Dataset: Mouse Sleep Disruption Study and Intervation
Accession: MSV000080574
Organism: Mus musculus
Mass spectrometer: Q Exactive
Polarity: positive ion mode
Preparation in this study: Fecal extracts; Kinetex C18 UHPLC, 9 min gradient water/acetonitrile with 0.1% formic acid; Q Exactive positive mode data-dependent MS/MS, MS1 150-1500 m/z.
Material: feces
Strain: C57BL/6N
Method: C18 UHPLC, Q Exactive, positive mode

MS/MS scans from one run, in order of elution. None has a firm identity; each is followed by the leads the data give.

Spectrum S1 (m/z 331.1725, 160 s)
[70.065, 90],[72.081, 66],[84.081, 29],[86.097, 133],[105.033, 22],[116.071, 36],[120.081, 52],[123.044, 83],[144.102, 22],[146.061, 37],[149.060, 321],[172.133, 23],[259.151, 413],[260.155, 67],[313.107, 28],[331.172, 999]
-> By mass alone: 172.133 C9H18NO2+, 144.102 C7H14NO2+, 116.071 C5H10NO2+, 86.097 C5H12N+, 84.081 C5H10N+, 72.081 C4H10N+, 70.065 C4H8N+. Often a marker: 86.097 (leucine or isoleucine immonium), 70.065 (proline immonium); isomers are possible.

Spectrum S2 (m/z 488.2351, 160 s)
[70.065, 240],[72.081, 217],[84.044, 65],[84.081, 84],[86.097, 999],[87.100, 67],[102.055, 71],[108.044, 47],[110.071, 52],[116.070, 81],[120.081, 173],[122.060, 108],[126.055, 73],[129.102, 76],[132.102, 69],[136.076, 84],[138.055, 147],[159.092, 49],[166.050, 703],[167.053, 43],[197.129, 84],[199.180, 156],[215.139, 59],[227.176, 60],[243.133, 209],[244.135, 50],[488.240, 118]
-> By mass alone: 132.102 C6H14NO2+, 116.070 C5H10NO2+, 110.071 C5H8N3+, 102.055 C4H8NO2+, 86.097 C5H12N+, 84.081 C5H10N+, 84.044 C4H6NO+, 72.081 C4H10N+, 70.065 C4H8N+. Often a marker: 86.097 (leucine or isoleucine immonium), 70.065 (proline immonium); isomers are possible.

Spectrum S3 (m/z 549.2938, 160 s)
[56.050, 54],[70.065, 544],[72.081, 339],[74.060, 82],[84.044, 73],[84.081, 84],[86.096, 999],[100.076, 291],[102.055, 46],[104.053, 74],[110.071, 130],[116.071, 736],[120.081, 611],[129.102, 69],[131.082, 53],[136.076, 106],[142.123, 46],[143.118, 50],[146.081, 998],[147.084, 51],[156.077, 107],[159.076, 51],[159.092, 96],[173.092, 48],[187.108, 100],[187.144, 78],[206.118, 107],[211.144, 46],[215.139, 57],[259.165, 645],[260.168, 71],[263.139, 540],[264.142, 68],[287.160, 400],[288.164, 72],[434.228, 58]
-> Likely formula C27H40N4O8 ([M+H]+, ion C27H41N4O8+).
Annotated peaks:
- m/z 56.050 C3H6N+
- m/z 70.065 C4H8N+
- m/z 72.081 C4H10N+
- m/z 74.060 C3H8NO+
- m/z 84.044 C4H6NO+
- m/z 84.081 C5H10N+
- m/z 86.096 C5H12N+
- m/z 100.076 C5H10NO+
- m/z 102.055 C4H8NO2+
- m/z 110.071 C5H8N3+
- m/z 116.071 C5H10NO2+
- m/z 129.102 C6H13N2O+
- m/z 131.082 C5H11N2O2+
- m/z 136.076 C8H10NO+
- m/z 142.123 C8H16NO+
- m/z 143.118 C7H15N2O+
- m/z 146.081 C6H12NO3+
- m/z 156.077 C6H10N3O2+
- m/z 159.076 C6H11N2O3+
- m/z 159.092 C10H11N2+
- m/z 173.092 C7H13N2O3+
- m/z 187.108 C8H15N2O3+
- m/z 187.144 C9H19N2O2+
- m/z 206.118 C12H16NO2+
- m/z 211.144 C11H19N2O2+
- m/z 215.139 C10H19N2O3+
- m/z 259.165 C12H23N2O4+
- m/z 263.139 C14H19N2O3+
- m/z 287.160 C13H23N2O5+
- m/z 434.228 C22H32N3O6+

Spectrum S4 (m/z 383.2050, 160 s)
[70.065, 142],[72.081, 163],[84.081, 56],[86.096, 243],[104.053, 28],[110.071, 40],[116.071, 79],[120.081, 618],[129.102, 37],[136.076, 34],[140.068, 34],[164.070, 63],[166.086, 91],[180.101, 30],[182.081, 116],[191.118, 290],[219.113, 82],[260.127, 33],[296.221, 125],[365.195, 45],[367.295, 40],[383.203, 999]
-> By mass alone: 116.071 C5H10NO2+, 86.096 C5H12N+, 84.081 C5H10N+, 72.081 C4H10N+, 70.065 C4H8N+. Often a marker: 86.096 (leucine or isoleucine immonium), 70.065 (proline immonium); isomers are possible. Candidate ion formulas, none certain: C14H32N4O6P+, score 0.08.

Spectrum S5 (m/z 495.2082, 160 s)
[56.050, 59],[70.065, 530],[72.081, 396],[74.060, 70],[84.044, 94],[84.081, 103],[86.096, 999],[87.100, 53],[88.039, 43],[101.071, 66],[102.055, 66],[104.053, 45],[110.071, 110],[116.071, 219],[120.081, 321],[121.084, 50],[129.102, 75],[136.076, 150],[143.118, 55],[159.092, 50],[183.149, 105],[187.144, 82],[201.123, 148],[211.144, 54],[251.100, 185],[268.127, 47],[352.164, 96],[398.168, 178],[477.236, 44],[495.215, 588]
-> By mass alone: 136.076 C8H10NO+, 116.071 C5H10NO2+, 102.055 C4H8NO2+, 101.071 C4H9N2O+, 86.096 C5H12N+, 84.081 C5H10N+, 84.044 C4H6NO+, 74.060 C3H8NO+, 72.081 C4H10N+, 70.065 C4H8N+, 56.050 C3H6N+. Often a marker: 86.096 (leucine or isoleucine immonium), 70.065 (proline immonium); isomers are possible.

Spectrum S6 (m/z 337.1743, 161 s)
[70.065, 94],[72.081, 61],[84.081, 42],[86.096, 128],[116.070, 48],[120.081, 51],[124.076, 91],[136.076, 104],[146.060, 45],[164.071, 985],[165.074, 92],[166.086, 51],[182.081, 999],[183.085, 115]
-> Likely formula C17H24N2O5 ([M+H]+, ion C17H25N2O5+). A better scan would help confirm this.
Annotated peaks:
- m/z 70.065 C4H8N+
- m/z 72.081 C4H10N+
- m/z 84.081 C5H10N+
- m/z 86.096 C5H12N+
- m/z 116.070 C5H10NO2+
- m/z 124.076 C7H10NO+
- m/z 136.076 C8H10NO+
- m/z 146.060 C9H8NO+
- m/z 164.071 C9H10NO2+
- m/z 166.086 C9H12NO2+
- m/z 182.081 C9H12NO3+

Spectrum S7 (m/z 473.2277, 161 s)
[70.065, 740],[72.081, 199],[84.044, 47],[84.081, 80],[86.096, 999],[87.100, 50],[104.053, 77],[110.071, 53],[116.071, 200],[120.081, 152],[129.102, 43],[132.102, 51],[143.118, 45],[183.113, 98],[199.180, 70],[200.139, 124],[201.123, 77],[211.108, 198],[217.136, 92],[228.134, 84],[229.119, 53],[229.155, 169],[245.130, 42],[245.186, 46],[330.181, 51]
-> By mass alone: 116.071 C5H10NO2+, 110.071 C5H8N3+, 86.096 C5H12N+, 84.081 C5H10N+, 72.081 C4H10N+, 70.065 C4H8N+. Often a marker: 86.096 (leucine or isoleucine immonium), 70.065 (proline immonium); isomers are possible.

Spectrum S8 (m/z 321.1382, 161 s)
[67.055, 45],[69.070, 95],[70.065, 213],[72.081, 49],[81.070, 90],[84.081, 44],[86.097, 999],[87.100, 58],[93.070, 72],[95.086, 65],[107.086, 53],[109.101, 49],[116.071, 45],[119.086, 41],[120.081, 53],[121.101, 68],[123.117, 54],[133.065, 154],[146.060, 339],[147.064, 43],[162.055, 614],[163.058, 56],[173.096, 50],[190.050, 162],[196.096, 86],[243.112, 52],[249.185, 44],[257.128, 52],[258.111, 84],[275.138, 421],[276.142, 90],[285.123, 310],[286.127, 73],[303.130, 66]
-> By mass alone: 123.117 C9H15+, 121.101 C9H13+, 107.086 C8H11+, 95.086 C7H11+, 93.070 C7H9+, 86.097 C5H12N+, 81.070 C6H9+, 70.065 C4H8N+, 69.070 C5H9+. Often a marker: 86.097 (leucine or isoleucine immonium), 70.065 (proline immonium); isomers are possible.

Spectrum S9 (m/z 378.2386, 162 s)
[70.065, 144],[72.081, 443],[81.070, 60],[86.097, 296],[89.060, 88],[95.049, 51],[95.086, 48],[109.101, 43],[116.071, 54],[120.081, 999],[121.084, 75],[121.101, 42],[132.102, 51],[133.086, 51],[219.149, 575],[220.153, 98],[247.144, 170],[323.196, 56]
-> Tentatively Phe-Leu-Val, CC(C)CC(NC(=O)C(N)Cc1ccccc1)C(=O)NC(C(=O)O)C(C)C or a related isomer (C20H31N3O4, [M+H]+).
Annotated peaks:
- m/z 70.065 C4H8N+
- m/z 72.081 C4H10N+
- m/z 81.070 C6H9+
- m/z 86.097 C5H12N+
- m/z 95.049 C6H7O+
- m/z 95.086 C7H11+
- m/z 109.101 C8H13+
- m/z 116.071 C5H10NO2+
- m/z 121.101 C9H13+
- m/z 132.102 C6H14NO2+
- m/z 219.149 C13H19N2O+
- m/z 247.144 C14H19N2O2+
- m/z 323.196 C17H27N2O4+ loss of C3H5N

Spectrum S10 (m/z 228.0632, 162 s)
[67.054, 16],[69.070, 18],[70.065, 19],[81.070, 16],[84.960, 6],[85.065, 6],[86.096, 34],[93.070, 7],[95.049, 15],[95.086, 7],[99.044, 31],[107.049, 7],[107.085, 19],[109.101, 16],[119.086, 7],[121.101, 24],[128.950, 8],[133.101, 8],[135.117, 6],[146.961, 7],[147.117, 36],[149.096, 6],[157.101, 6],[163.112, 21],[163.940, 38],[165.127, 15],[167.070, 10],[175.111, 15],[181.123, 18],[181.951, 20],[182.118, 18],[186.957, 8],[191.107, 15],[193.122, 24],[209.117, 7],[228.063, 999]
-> Reads as iron adduct ion (FeC4H18N3O4+). A better scan would help confirm this.

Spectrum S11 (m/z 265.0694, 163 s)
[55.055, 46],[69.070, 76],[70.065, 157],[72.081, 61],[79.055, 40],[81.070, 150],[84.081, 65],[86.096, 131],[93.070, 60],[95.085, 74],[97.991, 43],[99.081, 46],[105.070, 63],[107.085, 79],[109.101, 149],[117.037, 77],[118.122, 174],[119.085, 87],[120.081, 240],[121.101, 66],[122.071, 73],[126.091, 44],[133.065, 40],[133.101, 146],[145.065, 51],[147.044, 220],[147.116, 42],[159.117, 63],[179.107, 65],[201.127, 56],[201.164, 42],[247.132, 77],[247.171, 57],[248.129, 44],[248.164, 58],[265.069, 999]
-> Composition C12H10N4NaO2+; not identified further. Another ion of the same compound would help confirm this.

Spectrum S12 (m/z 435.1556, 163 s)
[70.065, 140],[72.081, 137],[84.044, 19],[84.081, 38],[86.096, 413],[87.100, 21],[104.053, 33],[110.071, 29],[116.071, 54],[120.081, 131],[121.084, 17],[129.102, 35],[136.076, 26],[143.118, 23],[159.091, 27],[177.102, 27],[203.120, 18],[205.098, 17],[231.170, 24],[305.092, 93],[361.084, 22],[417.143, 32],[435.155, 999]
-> By mass alone: 159.091 C10H11N2+, 143.118 C7H15N2O+, 116.071 C5H10NO2+, 110.071 C5H8N3+, 86.096 C5H12N+, 84.081 C5H10N+, 72.081 C4H10N+, 70.065 C4H8N+. Often a marker: 86.096 (leucine or isoleucine immonium), 70.065 (proline immonium); isomers are possible. Candidate ion formulas, none certain: C24H23N2O6+, score 0.45.

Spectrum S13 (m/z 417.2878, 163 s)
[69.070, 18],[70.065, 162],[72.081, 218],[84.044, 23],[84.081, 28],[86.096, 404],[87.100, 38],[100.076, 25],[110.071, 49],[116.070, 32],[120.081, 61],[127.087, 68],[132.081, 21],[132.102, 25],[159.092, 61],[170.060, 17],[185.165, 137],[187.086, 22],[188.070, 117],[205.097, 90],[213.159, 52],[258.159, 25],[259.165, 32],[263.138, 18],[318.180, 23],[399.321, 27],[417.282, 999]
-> By mass alone: 159.092 C10H11N2+, 132.102 C6H14NO2+, 132.081 C9H10N+, 116.070 C5H10NO2+, 86.096 C5H12N+, 84.081 C5H10N+, 84.044 C4H6NO+, 72.081 C4H10N+, 70.065 C4H8N+. Often a marker: 159.092 (tryptophan immonium), 86.096 (leucine or isoleucine immonium), 70.065 (proline immonium); isomers are possible. Candidate ion formulas, none certain: C21H42N2O4P+, score 0.32.

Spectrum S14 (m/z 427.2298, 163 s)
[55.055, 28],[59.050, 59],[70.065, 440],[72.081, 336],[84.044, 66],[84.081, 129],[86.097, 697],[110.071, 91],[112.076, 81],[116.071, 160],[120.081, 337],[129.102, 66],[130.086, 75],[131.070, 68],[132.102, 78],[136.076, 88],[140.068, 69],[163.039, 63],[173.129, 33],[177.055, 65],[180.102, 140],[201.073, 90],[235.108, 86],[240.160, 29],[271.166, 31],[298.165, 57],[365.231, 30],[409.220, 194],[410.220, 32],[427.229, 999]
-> Precursor loses H2O to 409.220. By mass alone: 136.076 C8H10NO+, 116.071 C5H10NO2+, 110.071 C5H8N3+, 86.097 C5H12N+, 84.081 C5H10N+, 84.044 C4H6NO+, 72.081 C4H10N+, 70.065 C4H8N+, 59.050 C3H7O+. Often a marker: 86.097 (leucine or isoleucine immonium), 84.081 (lysine or pipecolate immonium), 70.065 (proline immonium); isomers are possible. Candidate ion formulas, none certain: C18H31N6O6+, score 0.46.

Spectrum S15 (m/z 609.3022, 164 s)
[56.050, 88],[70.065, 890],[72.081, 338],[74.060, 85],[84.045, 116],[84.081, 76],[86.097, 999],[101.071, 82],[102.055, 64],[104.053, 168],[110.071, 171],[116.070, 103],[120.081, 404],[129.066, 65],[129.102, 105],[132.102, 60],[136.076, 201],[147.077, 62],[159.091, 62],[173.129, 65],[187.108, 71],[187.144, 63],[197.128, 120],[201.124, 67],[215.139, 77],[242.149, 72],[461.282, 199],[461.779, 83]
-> By mass alone: 159.091 C10H11N2+, 147.077 C5H11N2O3+, 129.066 C5H9N2O2+, 116.070 C5H10NO2+, 110.071 C5H8N3+, 102.055 C4H8NO2+, 101.071 C4H9N2O+, 86.097 C5H12N+, 84.081 C5H10N+, 84.045 C4H6NO+, 74.060 C3H8NO+, 72.081 C4H10N+, 70.065 C4H8N+, 56.050 C3H6N+. Often a marker: 110.071 (histidine immonium), 86.097 (leucine or isoleucine immonium), 70.065 (proline immonium); isomers are possible.

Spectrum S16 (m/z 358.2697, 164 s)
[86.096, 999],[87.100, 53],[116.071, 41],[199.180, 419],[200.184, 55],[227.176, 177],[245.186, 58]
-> Likely formula C18H35N3O4 ([M+H]+, ion C18H36N3O4+).
Annotated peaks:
- m/z 86.096 C5H12N+
- m/z 116.071 C5H10NO2+
- m/z 199.180 C11H23N2O+
- m/z 227.176 C12H23N2O2+
- m/z 245.186 C12H25N2O3+
Chance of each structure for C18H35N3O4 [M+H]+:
- Leu-leu-leu, CC(C)CC(N)C(=O)NC(CC(C)C)C(=O)NC(CC(C)C)C(=O)O 0.15
- Ile-Ile-Ile, CCC(C)C(N)C(=O)NC(C(=O)NC(C(=O)O)C(C)CC)C(C)CC 0.04
- none of these 0.81
